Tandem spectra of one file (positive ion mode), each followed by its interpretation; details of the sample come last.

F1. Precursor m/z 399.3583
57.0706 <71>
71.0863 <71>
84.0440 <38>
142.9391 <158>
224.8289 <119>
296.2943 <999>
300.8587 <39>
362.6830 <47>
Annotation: [M+H]+ of C23H46N2O3; a weak lead is pendecamaine, CCCCCCCCCCCCCCCC(=O)NCCC[N+](C)(C)CC(=O)[O-] or something close to it. Confidence 0.51. It comes off at 5.6 min.
Annotated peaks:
- 57.0706 = C4H9+
- 71.0863 = C5H11+
- 296.2943 = C19H38NO+
Chance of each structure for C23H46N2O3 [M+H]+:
- pendecamaine, CCCCCCCCCCCCCCCC(=O)NCCC[N+](C)(C)CC(=O)[O-]: 51%
- something else: 49%

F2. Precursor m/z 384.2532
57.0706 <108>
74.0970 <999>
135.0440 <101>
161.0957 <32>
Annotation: [M+H]+ of C24H33NO3; a weak lead is guineensine, CC(C)CNC(=O)C=CC=CCCCCCCC=Cc1ccc2c(c1)OCO2 or something close to it. Confidence 0.64. It comes off at 5.7 min.
Annotated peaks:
- 57.0706 = C4H9+
- 74.0970 = C4H12N+
- 135.0440 = C8H7O2+
Chance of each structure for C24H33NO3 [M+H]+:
- guineensine, CC(C)CNC(=O)C=CC=CCCCCCCC=Cc1ccc2c(c1)OCO2: 48%
- CC(C)=CCCC1=CCC(c2ccc3c(c2)OCO3)C(C(=O)NCC(C)C)C1: 5%
- CC(C)CNC(=O)C=CC1C(c2ccc3c(c2)OCO3)CCC2CCCCC21 (in silico): 3%
- something else: 44%

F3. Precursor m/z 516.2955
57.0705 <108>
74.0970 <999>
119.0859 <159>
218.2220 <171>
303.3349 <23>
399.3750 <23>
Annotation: Ranked ion formulas (unconfirmed): C29H42NO7+, score 0.60. If C29H42NO7+: main product ions: 119.0859 C9H11+, 74.0970 C4H12N+, 57.0705 C4H9+. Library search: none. It comes off at 5.6 min.

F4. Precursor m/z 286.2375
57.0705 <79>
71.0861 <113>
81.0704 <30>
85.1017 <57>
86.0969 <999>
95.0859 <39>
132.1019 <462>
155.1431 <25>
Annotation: [M+H]+ of C16H31NO3; a weak lead is 2-(decanoylamino)hexanoic acid, CCCCCCCCCC(=O)NC(CCCC)C(=O)O or something close to it. Likely class: Carboxylic acids and derivatives. Confidence 0.51. It comes off at 5.5 min.
Annotated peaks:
- 57.0705 = C4H9+
- 71.0861 = C5H11+
- 85.1017 = C6H13+
- 86.0969 = C5H12N+
- 132.1019 = C6H14NO2+
Chance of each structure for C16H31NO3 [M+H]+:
- Leu-C10:0, CCCCCCCCCC(=O)NC(CC(C)C)C(=O)O: 30%
- 2-(decanoylamino)hexanoic acid, CCCCCCCCCC(=O)NC(CCCC)C(=O)O: 4%
- 2-(decanoylamino)-3-methylpentanoic acid, CCCCCCCCCC(=O)NC(C(=O)O)C(C)CC (in silico): 3%
- something else: 63%

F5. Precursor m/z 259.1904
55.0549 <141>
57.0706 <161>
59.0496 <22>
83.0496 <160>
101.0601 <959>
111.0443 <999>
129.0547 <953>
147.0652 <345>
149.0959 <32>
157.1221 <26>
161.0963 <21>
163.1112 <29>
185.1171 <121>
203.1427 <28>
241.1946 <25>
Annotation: [M+H]+ of C14H26O4; probably Mono(2-ethylhexyl) adipate, CCCCC(CC)COC(=O)CCCCC(=O)O or a near isomer. Confidence 0.82. It comes off at 5.8 min.
Annotated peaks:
- 55.0549 = C4H7+
- 57.0706 = C4H9+
- 83.0496 = C5H7O+
- 101.0601 = C5H9O2+
- 111.0443 = C6H7O2+
- 129.0547 = C6H9O3+
- 147.0652 = C6H11O4+
- 185.1171 = C10H17O3+
Chance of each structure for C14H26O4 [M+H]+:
- Mono(2-ethylhexyl) adipate, CCCCC(CC)COC(=O)CCCCC(=O)O: 40%
- Diisobutyl adipate, CC(C)COC(=O)CCCCC(=O)OCC(C)C: 4%
- something else: 56%

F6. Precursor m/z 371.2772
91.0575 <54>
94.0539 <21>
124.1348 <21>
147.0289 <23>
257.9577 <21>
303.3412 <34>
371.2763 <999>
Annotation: Likely siloxane background ion. A better scan would help confirm this. Confidence 0.93. It comes off at 5.8 min.

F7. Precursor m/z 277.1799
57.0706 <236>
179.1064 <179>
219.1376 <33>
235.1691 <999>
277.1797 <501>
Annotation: [M+H]+ of C17H24O3; a weak lead is (2,6-ditert-butyl-4-formylphenyl) acetate, CC(=O)Oc1c(C(C)(C)C)cc(C=O)cc1C(C)(C)C or something close to it. Confidence 0.51. It comes off at 5.7 min.
Annotated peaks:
- 57.0706 = C4H9+
- 179.1064 = C11H15O2+
- 235.1691 = C15H23O2+
- 277.1797 = precursor
Chance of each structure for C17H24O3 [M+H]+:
- (2,6-ditert-butyl-4-formylphenyl) acetate, CC(=O)Oc1c(C(C)(C)C)cc(C=O)cc1C(C)(C)C: 31%
- (2,4-ditert-butyl-6-formylphenyl) acetate, CC(=O)Oc1c(C=O)cc(C(C)(C)C)cc1C(C)(C)C: 5%
- (3,6-ditert-butyl-2-formylphenyl) acetate, CC(=O)Oc1c(C(C)(C)C)ccc(C(C)(C)C)c1C=O: 3%
- CC(=O)OC=C1C=C(C(C)(C)C)C(=O)C(C(C)(C)C)=C1: 3%
- something else: 58%

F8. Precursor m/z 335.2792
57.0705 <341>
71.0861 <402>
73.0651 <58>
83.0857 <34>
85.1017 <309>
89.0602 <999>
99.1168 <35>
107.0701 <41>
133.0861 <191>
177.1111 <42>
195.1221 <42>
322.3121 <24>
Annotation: [M+H]+ of C18H38O5; a weak lead is 2-[2-[2-(2-decoxyethoxy)ethoxy]ethoxy]ethanol, CCCCCCCCCCOCCOCCOCCOCCO or something close to it. Likely class: Organooxygen compounds. Confidence 0.70. It comes off at 5.7 min.
Annotated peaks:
- 57.0705 = C4H9+
- 71.0861 = C5H11+
- 73.0651 = C4H9O+
- 85.1017 = C6H13+
- 107.0701 = C4H11O3+
- 195.1221 = C8H19O5+
Chance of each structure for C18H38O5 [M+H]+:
- 2-[2-[2-(2-decoxyethoxy)ethoxy]ethoxy]ethanol, CCCCCCCCCCOCCOCCOCCOCCO: 70%
- something else: 30%

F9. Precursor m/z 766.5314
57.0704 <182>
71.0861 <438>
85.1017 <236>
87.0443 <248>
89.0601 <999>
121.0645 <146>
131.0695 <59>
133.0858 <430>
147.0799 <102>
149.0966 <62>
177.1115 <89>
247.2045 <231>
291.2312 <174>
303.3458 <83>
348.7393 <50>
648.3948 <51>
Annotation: [M+NH4]+ of C39H72O13; a weak lead is CCCCCCCCCc1ccc(OCCOCCOCCOCCOCCOCCOCCOCCOCCOCCOCCOCCO)cc1 or something close to it. Confidence 0.53. It comes off at 5.8 min.
Annotated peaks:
- 57.0704 = C4H9+
- 71.0861 = C5H11+
- 85.1017 = C6H13+
- 87.0443 = C4H7O2+
- 89.0601 = C4H9O2+
- 121.0645 = C8H9O+
- 131.0695 = C6H11O3+
- 133.0858 = C6H13O3+
- 147.0799 = C10H11O+
- 149.0966 = C10H13O+
- 177.1115 = C8H17O4+
- 291.2312 = C19H31O2+
Chance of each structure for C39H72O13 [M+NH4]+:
- CCCCCCCCCc1ccc(OCCOCCOCCOCCOCCOCCOCCOCCOCCOCCOCCOCCO)cc1: 34%
- CCCCCCC(C)(C)c1ccc(OCCOCCOCCOCCOCCOCCOCCOCCOCCOCCOCCOCCO)cc1: 10%
- CCC(C)CCC(CC)c1ccc(OCCOCCOCCOCCOCCOCCOCCOCCOCCOCCOCCOCCO)cc1: 6%
- CCCCC(CCCC)c1ccc(OCCOCCOCCOCCOCCOCCOCCOCCOCCOCCOCCOCCO)cc1: 3%
- something else: 47%

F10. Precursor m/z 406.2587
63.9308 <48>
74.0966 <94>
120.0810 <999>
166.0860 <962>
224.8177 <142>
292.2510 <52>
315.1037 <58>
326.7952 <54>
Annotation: Best ion formula, uncertain: C23H36NO5+. Confidence 0.84. It comes off at 5.5 min.
Annotated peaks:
- 74.0966 = C4H12N+
- 120.0810 = C8H10N+
- 166.0860 = C9H12NO2+
Chance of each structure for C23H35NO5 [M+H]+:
- O=C(O)CCCCCCCCCCCCC(=O)NC(Cc1ccccc1)C(=O)O (in silico): 13%
- CCCCC(CC)COC(=O)CCCCC(=O)NC(Cc1ccccc1)C(=O)O (in silico): 5%
- CCCCCCCCCCOC(=O)CCC(=O)NC(Cc1ccccc1)C(=O)O (in silico): 3%
- something else: 79%

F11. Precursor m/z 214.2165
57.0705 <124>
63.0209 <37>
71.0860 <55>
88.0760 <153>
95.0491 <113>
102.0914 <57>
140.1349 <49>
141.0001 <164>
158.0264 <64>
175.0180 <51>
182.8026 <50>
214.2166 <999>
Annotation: C13H28NO+; most likely C13H27NO as [M+H]+. No structure assigned. It comes off at 5.7 min.

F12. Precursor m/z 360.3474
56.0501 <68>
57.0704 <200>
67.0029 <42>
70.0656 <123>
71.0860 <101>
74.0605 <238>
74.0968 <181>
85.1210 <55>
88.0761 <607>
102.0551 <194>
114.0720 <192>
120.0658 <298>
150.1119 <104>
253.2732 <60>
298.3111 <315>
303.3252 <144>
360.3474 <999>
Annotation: Best ion formula, uncertain: C21H46NO3+. Confidence 0.82. It comes off at 5.5 min.
Annotated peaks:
- 56.0501 = C3H6N+
- 57.0704 = C4H9+
- 70.0656 = C4H8N+
- 71.0860 = C5H11+
- 74.0605 = C3H8NO+
- 74.0968 = C4H12N+
- 88.0761 = C4H10NO+
- 102.0551 = C4H8NO2+
- 120.0658 = C4H10NO3+
- 150.1119 = C6H16NO3+
- 298.3111 = C19H40NO+
- 360.3474 = precursor

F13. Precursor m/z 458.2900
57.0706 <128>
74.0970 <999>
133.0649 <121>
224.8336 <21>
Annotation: Ranked ion formulas (unconfirmed): C27H40NO5+, score 0.69. If C27H40NO5+: assigned ions: 133.0649 C9H9O+, 74.0970 C4H12N+, 57.0706 C4H9+. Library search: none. It comes off at 5.7 min.

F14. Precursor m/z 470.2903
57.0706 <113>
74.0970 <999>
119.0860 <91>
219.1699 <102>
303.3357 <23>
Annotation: Small ions: 119.0860 C9H11+, 74.0970 C4H12N+. No formula scored well. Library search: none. It comes off at 5.7 min.

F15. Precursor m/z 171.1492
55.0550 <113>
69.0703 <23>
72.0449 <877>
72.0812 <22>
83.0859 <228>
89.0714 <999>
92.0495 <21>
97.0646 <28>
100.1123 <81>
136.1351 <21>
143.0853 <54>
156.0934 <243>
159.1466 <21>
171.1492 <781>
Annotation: C9H19N2O+; most likely C9H18N2O as [M+H]+. No structure assigned. Confidence 0.88. It comes off at 5.7 min.
Annotated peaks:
- 55.0550 = C4H7+
- 72.0449 = C3H6NO+
- 83.0859 = C6H11+
- 89.0714 = C3H9N2O+
- 100.1123 = C6H14N+
- 171.1492 = precursor
Chance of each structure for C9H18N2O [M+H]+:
- 3-Cyclohexyl-1,1-dimethylurea, CN(C)C(=O)NC1CCCCC1: 27%
- something else: 73%

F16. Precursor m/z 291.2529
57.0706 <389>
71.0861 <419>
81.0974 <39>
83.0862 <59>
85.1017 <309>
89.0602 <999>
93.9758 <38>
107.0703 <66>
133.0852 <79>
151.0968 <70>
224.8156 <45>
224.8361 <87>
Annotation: [M+H]+ of C16H34O4; a weak lead is 2-[2-(2-decoxyethoxy)ethoxy]ethanol, CCCCCCCCCCOCCOCCOCCO or something close to it. Confidence 0.53. It comes off at 5.7 min.
Annotated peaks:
- 57.0706 = C4H9+
- 71.0861 = C5H11+
- 83.0862 = C6H11+
- 85.1017 = C6H13+
- 107.0703 = C4H11O3+
- 151.0968 = C6H15O4+
Chance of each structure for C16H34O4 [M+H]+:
- 2-[2-(2-decoxyethoxy)ethoxy]ethanol, CCCCCCCCCCOCCOCCOCCO: 53%
- 2-[2-(2-decan-2-yloxyethoxy)ethoxy]ethanol, CCCCCCCCC(C)OCCOCCOCCO: 4%
- something else: 43%

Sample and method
Species: Bacillus subtilis
MS platform: Q Exactive HF
Preparation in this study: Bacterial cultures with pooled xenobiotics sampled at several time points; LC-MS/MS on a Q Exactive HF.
Sample: time: time point 6; method: Q Exactive HF; treatment: control (no xenobiotics)
Project: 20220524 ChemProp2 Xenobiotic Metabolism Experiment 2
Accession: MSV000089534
